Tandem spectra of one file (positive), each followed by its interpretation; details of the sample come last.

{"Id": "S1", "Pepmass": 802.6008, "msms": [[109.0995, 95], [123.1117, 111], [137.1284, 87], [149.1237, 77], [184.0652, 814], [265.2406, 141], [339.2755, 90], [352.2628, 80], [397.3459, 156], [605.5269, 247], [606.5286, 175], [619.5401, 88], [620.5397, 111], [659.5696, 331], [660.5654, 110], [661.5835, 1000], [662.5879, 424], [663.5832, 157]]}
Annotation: Mass differences fit C2H8NO4P to 661.5835. Formula: undetermined. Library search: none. RT 19.0 min.

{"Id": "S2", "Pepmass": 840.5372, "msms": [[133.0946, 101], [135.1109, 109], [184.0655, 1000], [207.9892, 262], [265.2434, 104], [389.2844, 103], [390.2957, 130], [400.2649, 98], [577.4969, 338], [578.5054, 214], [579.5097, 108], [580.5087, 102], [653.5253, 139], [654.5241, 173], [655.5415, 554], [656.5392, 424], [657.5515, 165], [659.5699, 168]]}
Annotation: Formula: undetermined. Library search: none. RT 19.0 min.

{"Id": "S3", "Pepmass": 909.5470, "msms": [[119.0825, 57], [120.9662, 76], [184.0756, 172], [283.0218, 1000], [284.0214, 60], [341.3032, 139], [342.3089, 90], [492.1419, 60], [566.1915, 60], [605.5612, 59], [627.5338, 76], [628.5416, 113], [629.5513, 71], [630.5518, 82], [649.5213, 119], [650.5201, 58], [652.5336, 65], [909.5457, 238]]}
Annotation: A weak lead: PI 38:4, C47H83O13P, [M+Na]+. RT 19.1 min.
Peaks:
  341.3032 C21H41O3+
  909.5457 precursor

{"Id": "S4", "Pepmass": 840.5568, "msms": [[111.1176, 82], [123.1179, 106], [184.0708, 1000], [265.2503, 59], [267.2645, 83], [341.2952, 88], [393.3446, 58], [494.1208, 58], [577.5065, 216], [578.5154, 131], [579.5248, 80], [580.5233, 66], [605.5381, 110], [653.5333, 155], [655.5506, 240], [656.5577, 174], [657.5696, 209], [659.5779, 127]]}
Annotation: Small ions: 123.1179 C9H15+, 111.1176 C8H15+. Formula: undetermined. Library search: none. RT 19.4 min.

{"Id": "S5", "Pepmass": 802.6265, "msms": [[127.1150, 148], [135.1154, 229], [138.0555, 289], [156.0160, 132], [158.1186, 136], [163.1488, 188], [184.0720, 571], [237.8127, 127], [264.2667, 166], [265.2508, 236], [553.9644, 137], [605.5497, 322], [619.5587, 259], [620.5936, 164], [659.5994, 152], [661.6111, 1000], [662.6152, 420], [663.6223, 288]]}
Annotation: Tentative composition C45H89NO8P+. RT 19.5 min.
Peaks:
  135.1154 C10H15+
  138.0555 C7H8NO2+
  163.1488 C12H19+
  184.0720 C5H15NO4P+
  264.2667 C18H34N+
  265.2508 C18H33O+
  605.5497 C39H73O4+
  620.5936 C40H78NO3+
  659.5994 C43H79O4+
  661.6111 C43H81O4+

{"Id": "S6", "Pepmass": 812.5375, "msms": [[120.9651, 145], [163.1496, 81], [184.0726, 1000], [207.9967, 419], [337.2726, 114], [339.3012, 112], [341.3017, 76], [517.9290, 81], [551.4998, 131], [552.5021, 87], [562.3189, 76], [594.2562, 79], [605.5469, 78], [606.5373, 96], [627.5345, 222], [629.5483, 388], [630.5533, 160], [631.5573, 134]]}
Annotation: Tentative composition C44H79NO10P+. RT 19.6 min.
Peaks:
  184.0726 C5H15NO4P+
  337.2726 C21H37O3+
  339.3012 C25H39+
  341.3017 C21H41O3+
  551.4998 C35H67O4+
  605.5469 C39H73O4+
  627.5345 C41H71O4+
  629.5483 C41H73O4+

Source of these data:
Instrument: maXis
Run type: blank
Method: aqueous extract, maXis
Project: Human dataset
